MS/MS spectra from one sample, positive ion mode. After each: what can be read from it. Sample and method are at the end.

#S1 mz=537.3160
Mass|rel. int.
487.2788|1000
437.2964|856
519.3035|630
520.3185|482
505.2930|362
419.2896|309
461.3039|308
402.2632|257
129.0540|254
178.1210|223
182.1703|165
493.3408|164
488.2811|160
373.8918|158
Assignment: Mass differences fit H2O to 519.3035. Best ion formula, uncertain: C28H45N2O8+. This scan alone may not settle the call. RT = 5.4 min

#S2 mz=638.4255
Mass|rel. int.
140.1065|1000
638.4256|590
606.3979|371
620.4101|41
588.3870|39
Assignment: Mass differences fit CH4O to 606.3979. Small ions: 140.1065 C8H14NO+. Tentative formulas, best first: C35H60NO9+ 0.78. RT = 5.9 min

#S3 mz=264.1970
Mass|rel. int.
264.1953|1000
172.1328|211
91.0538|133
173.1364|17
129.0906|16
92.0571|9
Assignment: Small ions: 172.1328 C9H18NO2+, 129.0906 C7H13O2+, 91.0538 C7H7+. RT = 4.2 min

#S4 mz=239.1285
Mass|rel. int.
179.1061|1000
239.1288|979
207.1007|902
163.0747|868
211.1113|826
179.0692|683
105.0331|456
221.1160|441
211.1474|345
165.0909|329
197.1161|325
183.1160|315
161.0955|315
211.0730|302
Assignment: Mass differences fit C2H4O2 to 179.1061. Ion C13H19O4+, likely [M+H]+ of C13H18O4; structure open. Confidence 0.85. RT = 6.7 min

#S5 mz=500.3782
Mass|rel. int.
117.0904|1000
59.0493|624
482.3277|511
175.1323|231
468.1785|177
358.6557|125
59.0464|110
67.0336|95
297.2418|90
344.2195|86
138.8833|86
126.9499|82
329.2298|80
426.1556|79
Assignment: Tentatively PPG (8), CC(O)COC(C)COC(C)COC(C)COC(C)COC(C)COC(C)COC(C)CO (C24H50O9, [M+NH4]+). Confidence 0.56. RT = 6.9 min.
Structure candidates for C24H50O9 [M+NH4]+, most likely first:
PPG (8), CC(O)COC(C)COC(C)COC(C)COC(C)COC(C)COC(C)COC(C)CO: 56%
OCCCOCCCOCCCOCCCOCCCOCCCOCCCOCCCO: 4%
not listed: 40%

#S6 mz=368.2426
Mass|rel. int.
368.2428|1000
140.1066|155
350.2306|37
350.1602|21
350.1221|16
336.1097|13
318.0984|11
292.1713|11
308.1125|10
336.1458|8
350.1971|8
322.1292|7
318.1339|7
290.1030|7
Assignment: Mass differences fit H2O to 350.2306. Best ion formula, uncertain: C20H34NO5+. Confidence 0.61. RT = 3.9 min

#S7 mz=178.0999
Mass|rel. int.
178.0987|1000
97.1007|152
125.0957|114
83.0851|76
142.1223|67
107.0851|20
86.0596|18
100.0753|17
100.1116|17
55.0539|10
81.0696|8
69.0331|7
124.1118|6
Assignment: Mass differences fit HCl to 142.1223. Tentatively 8-chlorooctanamide, NC(=O)CCCCCCCCl (C8H16ClNO, [M+H]+). Confidence 0.64. RT = 5.9 min.
Structure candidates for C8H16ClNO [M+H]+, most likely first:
8-chlorooctanamide, NC(=O)CCCCCCCCl: 64%
not listed: 36%

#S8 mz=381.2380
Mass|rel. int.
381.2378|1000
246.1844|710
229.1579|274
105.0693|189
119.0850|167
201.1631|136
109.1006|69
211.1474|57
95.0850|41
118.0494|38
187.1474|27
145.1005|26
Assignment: Small ions: 119.0850 C9H11+, 118.0494 C4H8NO3+, 109.1006 C8H13+, 105.0693 C8H9+, 95.0850 C7H11+. Tentative formulas, best first: C20H33N2O5+ 0.86. Top candidate: [M+H]+ of C20H32N2O5. RT = 4.8 min

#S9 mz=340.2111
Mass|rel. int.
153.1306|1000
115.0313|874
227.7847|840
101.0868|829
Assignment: Best ion formula, uncertain: C18H30NO5+. RT = 5.5 min

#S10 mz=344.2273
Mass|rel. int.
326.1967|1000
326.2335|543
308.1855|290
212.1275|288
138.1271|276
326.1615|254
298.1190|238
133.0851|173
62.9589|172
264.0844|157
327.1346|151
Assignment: Composition C14H34NO8+; not identified further. This scan alone may not settle the call. RT = 2.9 min

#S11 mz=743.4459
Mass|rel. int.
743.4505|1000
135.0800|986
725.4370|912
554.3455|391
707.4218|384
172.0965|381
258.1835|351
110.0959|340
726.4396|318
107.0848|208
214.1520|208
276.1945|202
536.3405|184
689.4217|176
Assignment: Mass differences fit 2 H2O to 707.4218. Small ions: 172.0965 C8H14NO3+, 135.0800 C9H11O+, 110.0959 C7H12N+, 107.0848 C8H11+. Tentative formulas, best first: C41H63N2O10+ 0.62. Top candidate: [M+H]+ of C41H62N2O10. RT = 5.6 min

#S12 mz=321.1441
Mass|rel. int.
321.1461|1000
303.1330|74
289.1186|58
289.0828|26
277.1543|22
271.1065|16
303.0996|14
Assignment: Mass differences fit H2O to 303.1330, CO2 to 277.1543. RT = 2.9 min

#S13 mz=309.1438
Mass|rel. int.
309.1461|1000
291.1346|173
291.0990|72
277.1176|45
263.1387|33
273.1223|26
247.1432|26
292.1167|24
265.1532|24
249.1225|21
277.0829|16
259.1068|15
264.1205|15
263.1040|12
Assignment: Mass differences fit NH3 to 292.1167, CH4O to 277.1176, 2 H2O to 273.1223, CH2O2 to 263.1387. RT = 2.5 min

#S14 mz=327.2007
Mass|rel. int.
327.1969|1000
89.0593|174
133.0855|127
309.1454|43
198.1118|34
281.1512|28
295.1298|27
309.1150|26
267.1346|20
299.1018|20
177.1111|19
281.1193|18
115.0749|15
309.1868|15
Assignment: Small ions: 133.0855 C6H13O3+, 115.0749 C6H11O2+, 89.0593 C4H9O2+. Tentative formulas, best first: C14H31O8+ 0.57. Top candidate: [M+H]+ of C14H30O8. RT = 2.9 min

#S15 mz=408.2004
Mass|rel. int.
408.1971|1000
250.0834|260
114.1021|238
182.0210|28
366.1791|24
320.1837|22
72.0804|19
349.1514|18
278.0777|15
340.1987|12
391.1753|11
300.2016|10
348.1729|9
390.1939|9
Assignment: Small ions: 114.1021 C5H12N3+, 72.0804 C4H10N+. Tentative formulas, best first: C16H31ClN5O5+ 0.08. RT = 3.7 min

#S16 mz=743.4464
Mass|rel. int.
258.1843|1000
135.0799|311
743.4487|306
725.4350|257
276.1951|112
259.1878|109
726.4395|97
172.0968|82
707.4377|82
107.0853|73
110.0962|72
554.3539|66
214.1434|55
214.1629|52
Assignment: Mass differences fit H2O to 725.4350. Small ions: 172.0968 C8H14NO3+, 135.0799 C9H11O+, 110.0962 C7H12N+, 107.0853 C8H11+. RT = 5.5 min

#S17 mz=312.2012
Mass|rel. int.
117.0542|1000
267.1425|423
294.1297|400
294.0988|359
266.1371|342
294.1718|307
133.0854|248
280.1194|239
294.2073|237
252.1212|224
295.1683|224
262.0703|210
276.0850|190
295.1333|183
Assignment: Mass differences fit C2H7N to 267.1425. Ion C13H30NO7+, likely [M+NH4]+ of C13H26O7; structure open. RT = 3.0 min

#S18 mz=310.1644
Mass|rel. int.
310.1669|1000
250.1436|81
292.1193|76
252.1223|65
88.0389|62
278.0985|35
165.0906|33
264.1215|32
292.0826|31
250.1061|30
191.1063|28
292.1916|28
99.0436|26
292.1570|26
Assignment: Mass differences fit C2H6O to 264.1215, C2H4O2 to 250.1436. Small ions: 165.0906 C10H13O2+, 99.0436 C5H7O2+, 88.0389 C3H6NO2+. RT = 3.0 min

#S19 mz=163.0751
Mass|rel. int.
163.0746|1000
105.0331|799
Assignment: Composition C10H11O2+; not identified further. This scan alone may not settle the call. Confidence 0.98. RT = 6.5 min

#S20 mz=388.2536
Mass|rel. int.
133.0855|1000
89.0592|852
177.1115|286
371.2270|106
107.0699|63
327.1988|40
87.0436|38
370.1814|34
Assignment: Mass differences fit NH3 to 371.2270. Likely Octaethylene glycol, OCCOCCOCCOCCOCCOCCOCCOCCO (C16H34O9, [M+NH4]+). Confidence 0.89. RT = 3.2 min.
Structure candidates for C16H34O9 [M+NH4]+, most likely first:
Octaethylene glycol, OCCOCCOCCOCCOCCOCCOCCOCCO: 89%
not listed: 11%

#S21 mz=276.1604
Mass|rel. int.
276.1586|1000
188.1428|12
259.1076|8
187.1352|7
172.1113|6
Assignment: Best ion formula, uncertain: C16H22NO3+. Confidence 0.57. RT = 2.7 min

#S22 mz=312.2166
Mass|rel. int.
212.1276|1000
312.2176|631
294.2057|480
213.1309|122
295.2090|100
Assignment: Mass differences fit H2O to 294.2057. Tentative formulas, best first: C17H30NO4+ 0.97. Top candidate: [M+H]+ of C17H29NO4. RT = 4.1 min

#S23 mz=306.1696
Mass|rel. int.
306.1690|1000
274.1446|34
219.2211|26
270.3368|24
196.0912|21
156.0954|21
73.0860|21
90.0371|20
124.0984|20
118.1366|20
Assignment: Composition C17H24NO4+; not identified further. This scan alone may not settle the call. RT = 3.3 min

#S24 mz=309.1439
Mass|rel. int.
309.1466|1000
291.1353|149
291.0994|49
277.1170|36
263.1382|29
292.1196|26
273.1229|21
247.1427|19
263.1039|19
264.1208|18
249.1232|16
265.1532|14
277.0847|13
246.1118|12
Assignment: Mass differences fit CH4O to 277.1170, 2 H2O to 273.1229, CH2O2 to 263.1382, C2H4O2 to 249.1232. RT = 2.4 min

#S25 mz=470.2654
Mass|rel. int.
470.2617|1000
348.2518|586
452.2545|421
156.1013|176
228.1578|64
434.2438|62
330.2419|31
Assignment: Mass differences fit H2O to 452.2545, 2 H2O to 434.2438. Small ions: 156.1013 C8H14NO2+. Tentative formulas, best first: C24H41NO6P+ 0.89. Top candidate: [M+H]+ of C24H40NO6P. RT = 5.3 min

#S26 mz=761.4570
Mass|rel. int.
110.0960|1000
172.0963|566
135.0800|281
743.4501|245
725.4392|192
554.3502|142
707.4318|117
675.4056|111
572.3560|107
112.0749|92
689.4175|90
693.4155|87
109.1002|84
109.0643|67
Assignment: Small ions: 172.0963 C8H14NO3+, 135.0800 C9H11O+, 112.0749 C6H10NO+, 110.0960 C7H12N+, 109.0643 C7H9O+. RT = 5.0 min

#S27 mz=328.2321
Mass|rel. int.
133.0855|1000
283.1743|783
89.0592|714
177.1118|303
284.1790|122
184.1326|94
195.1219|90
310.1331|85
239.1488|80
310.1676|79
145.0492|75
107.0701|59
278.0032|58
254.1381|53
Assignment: Mass differences fit C2H7N to 283.1743. Ion C14H34NO7+, likely [M+NH4]+ of C14H30O7; structure open. Likely class: Organooxygen compounds. Confidence 0.87. RT = 2.6 min.
Structure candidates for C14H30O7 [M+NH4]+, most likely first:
CCOCCOCCOCCOCCOCCOCCO: 58%
not listed: 42%

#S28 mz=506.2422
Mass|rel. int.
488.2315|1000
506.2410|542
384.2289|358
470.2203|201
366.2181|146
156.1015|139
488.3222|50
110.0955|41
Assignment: Mass differences fit H2O to 488.2315, 2 H2O to 470.2203. Small ions: 156.1015 C8H14NO2+. RT = 6.0 min

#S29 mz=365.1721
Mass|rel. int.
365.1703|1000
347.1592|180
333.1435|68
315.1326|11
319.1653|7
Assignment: Ion C18H25N2O6+, likely [M+H]+ of C18H24N2O6; structure open. Confidence 0.78. RT = 3.3 min

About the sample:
Acquired on: Q Exactive
Run type: standard
Project: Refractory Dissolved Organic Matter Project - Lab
